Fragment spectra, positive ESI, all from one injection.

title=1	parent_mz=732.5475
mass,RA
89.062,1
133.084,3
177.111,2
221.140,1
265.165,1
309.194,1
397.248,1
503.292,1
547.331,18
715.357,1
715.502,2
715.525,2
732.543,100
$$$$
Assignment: Likely formula C36H74O13 ([M+NH4]+, ion C36H78NO13+). Class: Organooxygen compounds. Retention time: 1.5 min.
Ranked candidates for C36H74O13 [M+NH4]+: 35% CCCCCCCCCCCCOCCOCCOCCOCCOCCOCCOCCOCCOCCOCCOCCOCCO; 4% CCCCCCCCCCC(C)OCCOCCOCCOCCOCCOCCOCCOCCOCCOCCOCCOCCO (in silico); 61% something else
Peak formulas, by exact mass: 177.111 = C8H17O4+; 221.140 = C10H21O5+; 265.165 = C12H25O6+; 547.331 = C24H51O13+; 715.525 = C36H75O13+ loss of NH3; 732.543 = precursor

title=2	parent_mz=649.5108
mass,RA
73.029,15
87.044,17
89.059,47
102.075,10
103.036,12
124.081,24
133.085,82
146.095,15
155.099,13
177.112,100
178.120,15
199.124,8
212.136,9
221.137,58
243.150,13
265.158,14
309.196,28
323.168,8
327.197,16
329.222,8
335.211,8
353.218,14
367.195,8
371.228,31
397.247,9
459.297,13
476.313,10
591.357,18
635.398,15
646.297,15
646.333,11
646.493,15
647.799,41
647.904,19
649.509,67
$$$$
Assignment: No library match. Formula: undetermined. By mass alone: 89.059 C4H9O2+, 87.044 C4H7O2+, 73.029 C3H5O2+. Commonly read as 89.059 (polyethylene glycol unit), though other structures fit. Retention time: 0.3 min.

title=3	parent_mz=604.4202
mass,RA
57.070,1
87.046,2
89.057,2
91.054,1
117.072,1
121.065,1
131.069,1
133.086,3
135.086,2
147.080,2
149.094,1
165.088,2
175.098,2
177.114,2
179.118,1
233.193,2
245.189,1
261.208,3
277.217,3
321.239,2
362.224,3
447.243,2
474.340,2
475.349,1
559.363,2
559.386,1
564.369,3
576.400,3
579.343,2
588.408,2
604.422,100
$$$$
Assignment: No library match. Formula: undetermined. Losses from the precursor: C2H7N to 559.363. By mass alone: 121.065 C8H9O+, 91.054 C7H7+, 57.070 C4H9+. Commonly read as 91.054 (benzyl or tropylium), though other structures fit. Retention time: 3.5 min.

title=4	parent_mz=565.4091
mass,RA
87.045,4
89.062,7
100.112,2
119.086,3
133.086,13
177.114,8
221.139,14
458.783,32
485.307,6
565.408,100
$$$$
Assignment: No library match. Formula: undetermined. By mass alone: 119.086 C9H11+, 100.112 C6H14N+, 87.045 C4H7O2+. Retention time: 1.9 min.

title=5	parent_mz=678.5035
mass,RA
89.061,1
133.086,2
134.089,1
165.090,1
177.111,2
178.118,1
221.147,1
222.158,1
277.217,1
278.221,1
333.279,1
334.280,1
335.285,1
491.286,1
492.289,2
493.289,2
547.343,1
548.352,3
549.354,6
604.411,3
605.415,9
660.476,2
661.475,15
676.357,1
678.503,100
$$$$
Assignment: Best ion formula, uncertain: C36H70NO10+. What was isolated is the M+2 isotope of that ion. Retention time: 2.2 min.

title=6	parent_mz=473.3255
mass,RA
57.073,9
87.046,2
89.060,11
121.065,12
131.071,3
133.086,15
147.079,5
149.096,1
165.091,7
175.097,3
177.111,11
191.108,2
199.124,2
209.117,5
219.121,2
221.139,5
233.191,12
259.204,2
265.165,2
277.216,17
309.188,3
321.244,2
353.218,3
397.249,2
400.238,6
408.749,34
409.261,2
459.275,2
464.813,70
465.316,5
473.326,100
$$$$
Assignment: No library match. Formula: undetermined. By mass alone: 121.065 C8H9O+, 89.060 C4H9O2+. Commonly read as 89.060 (polyethylene glycol unit), though other structures fit. Retention time: 0.9 min.

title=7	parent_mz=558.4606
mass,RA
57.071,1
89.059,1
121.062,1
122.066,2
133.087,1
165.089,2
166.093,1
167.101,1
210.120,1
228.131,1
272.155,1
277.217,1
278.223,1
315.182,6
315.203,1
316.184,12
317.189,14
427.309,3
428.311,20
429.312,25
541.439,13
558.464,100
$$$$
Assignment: Best ion formula, uncertain: C32H62NO6+. What was isolated is the M+2 isotope of that ion. Retention time: 3.8 min.

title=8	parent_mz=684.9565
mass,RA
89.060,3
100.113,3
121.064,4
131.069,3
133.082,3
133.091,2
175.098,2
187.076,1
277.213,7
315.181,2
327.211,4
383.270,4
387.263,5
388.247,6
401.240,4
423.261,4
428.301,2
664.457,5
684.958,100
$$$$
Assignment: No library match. Formula: undetermined. By mass alone: 100.113 C6H14N+, 89.060 C4H9O2+. Commonly read as 89.060 (polyethylene glycol unit), though other structures fit. Retention time: 2.4 min.

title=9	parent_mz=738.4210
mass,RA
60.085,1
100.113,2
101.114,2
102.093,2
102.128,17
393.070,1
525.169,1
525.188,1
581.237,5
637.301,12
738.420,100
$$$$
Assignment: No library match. Formula candidates: C42H60NO10+, score 0.19. By mass alone: 102.128 C6H16N+, 100.113 C6H14N+. Retention time: 2.7 min.

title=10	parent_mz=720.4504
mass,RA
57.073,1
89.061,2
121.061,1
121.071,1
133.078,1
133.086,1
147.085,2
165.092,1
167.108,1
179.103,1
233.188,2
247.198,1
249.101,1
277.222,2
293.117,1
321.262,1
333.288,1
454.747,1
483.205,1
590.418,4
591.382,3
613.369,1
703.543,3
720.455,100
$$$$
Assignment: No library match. Formula: undetermined. By mass alone: 167.108 C10H15O2+, 165.092 C10H13O2+, 133.086 C6H13O3+. Retention time: 3.0 min.

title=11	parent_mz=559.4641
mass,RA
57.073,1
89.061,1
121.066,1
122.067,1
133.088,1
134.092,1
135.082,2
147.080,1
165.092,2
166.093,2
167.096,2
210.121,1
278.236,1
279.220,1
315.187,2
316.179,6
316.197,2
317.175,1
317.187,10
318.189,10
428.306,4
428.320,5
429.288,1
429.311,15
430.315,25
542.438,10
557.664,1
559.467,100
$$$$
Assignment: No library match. Formula candidates: C31H63N2O6+, score 0.11. Losses from the precursor: NH3 to 542.438. Retention time: 3.8 min.

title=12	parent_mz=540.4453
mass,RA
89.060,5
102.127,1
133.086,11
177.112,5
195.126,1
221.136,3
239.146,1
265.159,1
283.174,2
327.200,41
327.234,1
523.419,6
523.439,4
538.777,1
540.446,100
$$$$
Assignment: Likely formula C28H58O8 ([M+NH4]+, ion C28H62NO8+). Retention time: 2.3 min.
Ranked candidates for C28H58O8 [M+NH4]+: 26% CCCCCCCCCCCCCCOCCOCCOCCOCCOCCOCCOCCO; 6% CCCCCCCCCCCCC(C)OCCOCCOCCOCCOCCOCCOCCO (in silico); 68% something else
Peak formulas, by exact mass: 283.174 = C12H27O7+; 327.200 = C14H31O8+; 523.419 = C28H59O8+ loss of NH3; 540.446 = precursor

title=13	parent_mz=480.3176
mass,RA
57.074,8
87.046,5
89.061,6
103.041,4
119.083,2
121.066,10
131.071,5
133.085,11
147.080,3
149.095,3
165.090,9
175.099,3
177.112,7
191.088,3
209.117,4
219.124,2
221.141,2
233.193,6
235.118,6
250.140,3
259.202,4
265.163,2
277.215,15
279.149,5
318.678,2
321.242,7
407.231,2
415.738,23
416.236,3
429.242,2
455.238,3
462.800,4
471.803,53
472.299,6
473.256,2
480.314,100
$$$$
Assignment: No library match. Formula: undetermined. By mass alone: 131.071 C6H11O3+, 121.066 C8H9O+. Retention time: 0.8 min.

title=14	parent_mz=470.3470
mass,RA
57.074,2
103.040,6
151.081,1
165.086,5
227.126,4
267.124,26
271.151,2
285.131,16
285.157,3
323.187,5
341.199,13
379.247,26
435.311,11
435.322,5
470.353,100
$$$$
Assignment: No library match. Formula: undetermined. Losses from the precursor: H2O + NH3 to 435.311. By mass alone: 103.040 C4H7O3+. Retention time: 2.3 min.

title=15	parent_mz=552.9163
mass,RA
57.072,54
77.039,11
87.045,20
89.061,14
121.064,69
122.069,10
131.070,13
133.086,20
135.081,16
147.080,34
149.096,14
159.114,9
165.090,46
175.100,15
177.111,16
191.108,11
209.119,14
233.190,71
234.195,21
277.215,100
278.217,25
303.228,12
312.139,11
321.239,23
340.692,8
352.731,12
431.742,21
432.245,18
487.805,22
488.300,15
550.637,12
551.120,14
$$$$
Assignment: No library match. Formula: undetermined. By mass alone: 133.086 C6H13O3+, 89.061 C4H9O2+, 77.039 C6H5+. Commonly read as 133.086 (polyethylene glycol unit), though other structures fit. Retention time: 3.7 min.

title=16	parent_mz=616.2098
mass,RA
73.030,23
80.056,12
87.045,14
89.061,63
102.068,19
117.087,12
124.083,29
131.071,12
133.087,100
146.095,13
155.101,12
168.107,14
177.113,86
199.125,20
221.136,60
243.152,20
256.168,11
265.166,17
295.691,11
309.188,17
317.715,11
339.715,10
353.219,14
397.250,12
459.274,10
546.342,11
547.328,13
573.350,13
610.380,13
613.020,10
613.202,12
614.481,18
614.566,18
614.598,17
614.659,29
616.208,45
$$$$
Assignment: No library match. Formula: undetermined. By mass alone: 133.087 C6H13O3+, 131.071 C6H11O3+. Commonly read as 133.087 (polyethylene glycol unit), though other structures fit. Retention time: 0.3 min.

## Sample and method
Organism: Rattus norvegicus
Sample: method: positive mode; treatment: 10 minutes exercise; material: isolated skeletal muscle mitochondria (gastrocnemius); strain: low capacity runner (LCR)
Data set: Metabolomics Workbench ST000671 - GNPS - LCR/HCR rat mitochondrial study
Tags: Metabolomics Workbench, ST000671, MS analysis
